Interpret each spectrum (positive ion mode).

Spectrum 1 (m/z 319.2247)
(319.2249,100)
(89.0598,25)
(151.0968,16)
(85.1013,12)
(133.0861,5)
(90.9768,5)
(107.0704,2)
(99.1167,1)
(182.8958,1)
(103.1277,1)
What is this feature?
Ion formula probably C18H32NaO3+. This scan alone may not settle the call. Estimated probability 0.75. RT = 643 s.
Assigned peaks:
- 85.1013: C6H13+
- 99.1167: C7H15+
- 107.0704: C4H11O3+
- 319.2249: C18H32NaO3+ (precursor)

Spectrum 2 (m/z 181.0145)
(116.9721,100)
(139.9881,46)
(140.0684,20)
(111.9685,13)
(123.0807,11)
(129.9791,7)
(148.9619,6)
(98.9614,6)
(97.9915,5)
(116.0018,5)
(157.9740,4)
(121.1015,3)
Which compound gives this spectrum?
Reads as inorganic or metal-containing ion. Estimated probability 0.80. RT = 588 s

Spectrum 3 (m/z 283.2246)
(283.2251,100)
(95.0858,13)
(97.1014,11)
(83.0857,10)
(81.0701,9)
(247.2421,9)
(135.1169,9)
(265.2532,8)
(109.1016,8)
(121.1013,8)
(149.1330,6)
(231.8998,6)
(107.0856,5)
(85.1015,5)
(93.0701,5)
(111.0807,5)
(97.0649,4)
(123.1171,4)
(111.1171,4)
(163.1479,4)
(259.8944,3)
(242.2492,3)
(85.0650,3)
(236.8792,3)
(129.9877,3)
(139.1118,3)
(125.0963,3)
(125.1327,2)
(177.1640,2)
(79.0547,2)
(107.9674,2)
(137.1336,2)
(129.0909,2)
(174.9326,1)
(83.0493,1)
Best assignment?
C15H32NaO3+; most likely C15H32O3 as [M+Na]+. No structure assigned. This ion alone may not settle the call. Estimated probability 0.90. RT = 642 s.
Assigned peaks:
- 79.0547: C6H7+
- 81.0701: C6H9+
- 83.0493: C5H7O+
- 83.0857: C6H11+
- 85.0650: C5H9O+
- 85.1015: C6H13+
- 93.0701: C7H9+
- 95.0858: C7H11+
- 97.0649: C6H9O+
- 97.1014: C7H13+
- 107.0856: C8H11+
- 109.1016: C8H13+
- 111.0807: C7H11O+
- 111.1171: C8H15+
- 121.1013: C9H13+
- 123.1171: C9H15+
- 125.0963: C8H13O+
- 125.1327: C9H17+
- 129.0909: C7H13O2+
- 135.1169: C10H15+
- 137.1336: C10H17+
- 139.1118: C9H15O+
- 149.1330: C11H17+
- 163.1479: C12H19+
- 177.1640: C13H21+
- 283.2251: C15H32NaO3+ (precursor)

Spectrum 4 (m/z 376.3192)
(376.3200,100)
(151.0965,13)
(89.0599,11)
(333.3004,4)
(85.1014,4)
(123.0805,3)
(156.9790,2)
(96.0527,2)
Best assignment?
No formula scored well. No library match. RT = 654 s

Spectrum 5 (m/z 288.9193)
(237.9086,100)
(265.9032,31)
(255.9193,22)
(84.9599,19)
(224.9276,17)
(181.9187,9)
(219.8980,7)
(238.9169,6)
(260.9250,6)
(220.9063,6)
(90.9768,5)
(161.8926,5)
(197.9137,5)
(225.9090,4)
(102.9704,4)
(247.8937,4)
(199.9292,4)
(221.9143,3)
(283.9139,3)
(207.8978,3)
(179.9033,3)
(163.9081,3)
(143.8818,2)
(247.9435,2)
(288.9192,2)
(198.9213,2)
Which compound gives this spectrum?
Reads as inorganic or metal-containing ion. Estimated probability 0.80. RT = 803 s

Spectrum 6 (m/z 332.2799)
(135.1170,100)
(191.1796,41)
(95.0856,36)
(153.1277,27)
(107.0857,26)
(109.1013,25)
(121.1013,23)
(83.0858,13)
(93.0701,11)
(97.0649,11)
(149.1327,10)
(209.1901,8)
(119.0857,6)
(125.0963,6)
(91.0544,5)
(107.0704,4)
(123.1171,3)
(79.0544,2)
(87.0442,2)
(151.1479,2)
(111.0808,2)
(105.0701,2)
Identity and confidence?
C18H38NO4+; most likely C18H34O4 as [M+NH4]+. No structure assigned. Estimated probability 0.89. RT = 576 s.
Ranked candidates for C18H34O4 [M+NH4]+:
- CC(C)CC(C)(C#CC(C)(CC(C)C)OCCO)OCCO (0.29)
- other (0.71)
Assigned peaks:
- 83.0858: C6H11+
- 91.0544: C7H7+
- 93.0701: C7H9+
- 95.0856: C7H11+
- 97.0649: C6H9O+
- 107.0704: C4H11O3+
- 107.0857: C8H11+
- 109.1013: C8H13+
- 119.0857: C9H11+
- 121.1013: C9H13+
- 125.0963: C8H13O+
- 135.1170: C10H15+
- 149.1327: C11H17+
- 153.1277: C10H17O+

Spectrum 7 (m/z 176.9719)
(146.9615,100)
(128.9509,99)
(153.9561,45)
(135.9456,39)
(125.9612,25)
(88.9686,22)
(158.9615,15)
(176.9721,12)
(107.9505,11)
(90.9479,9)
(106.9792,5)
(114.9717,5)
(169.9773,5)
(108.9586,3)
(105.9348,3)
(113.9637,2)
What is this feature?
Reads as inorganic or metal-containing ion. Estimated probability 0.80. RT = 821 s

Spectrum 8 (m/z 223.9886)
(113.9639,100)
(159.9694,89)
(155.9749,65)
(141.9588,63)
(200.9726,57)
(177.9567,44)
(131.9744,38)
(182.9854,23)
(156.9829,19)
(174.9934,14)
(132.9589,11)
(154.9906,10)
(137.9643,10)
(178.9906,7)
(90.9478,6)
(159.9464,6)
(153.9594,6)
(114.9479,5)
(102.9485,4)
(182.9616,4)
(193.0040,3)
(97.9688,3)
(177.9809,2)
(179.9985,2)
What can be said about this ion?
Reads as inorganic or metal-containing ion. Estimated probability 0.80. RT = 620 s

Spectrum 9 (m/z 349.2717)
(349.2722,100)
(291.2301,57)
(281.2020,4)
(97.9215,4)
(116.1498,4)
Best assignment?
Ion formula probably C20H38NaO3+. Estimated probability 0.80. RT = 628 s.
Assigned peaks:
- 291.2301: C17H32NaO2+ (loss of C3H6O)
- 349.2722: C20H38NaO3+ (precursor)

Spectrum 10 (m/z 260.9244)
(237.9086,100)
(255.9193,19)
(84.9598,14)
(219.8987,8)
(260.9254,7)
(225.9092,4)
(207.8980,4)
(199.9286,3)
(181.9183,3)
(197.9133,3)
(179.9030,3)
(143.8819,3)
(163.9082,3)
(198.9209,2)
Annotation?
Reads as inorganic or metal-containing ion. Estimated probability 0.80. RT = 807 s

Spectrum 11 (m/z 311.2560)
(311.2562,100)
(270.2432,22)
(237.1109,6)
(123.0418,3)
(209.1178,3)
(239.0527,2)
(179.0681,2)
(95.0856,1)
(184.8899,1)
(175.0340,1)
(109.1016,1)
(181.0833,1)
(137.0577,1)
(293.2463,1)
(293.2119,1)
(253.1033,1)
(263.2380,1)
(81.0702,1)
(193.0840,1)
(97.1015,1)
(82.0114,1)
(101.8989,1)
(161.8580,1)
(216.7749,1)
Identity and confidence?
No formula scored well. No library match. RT = 650 s

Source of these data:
Mass spectrometer: Q Exactive
Run type: blank
Title: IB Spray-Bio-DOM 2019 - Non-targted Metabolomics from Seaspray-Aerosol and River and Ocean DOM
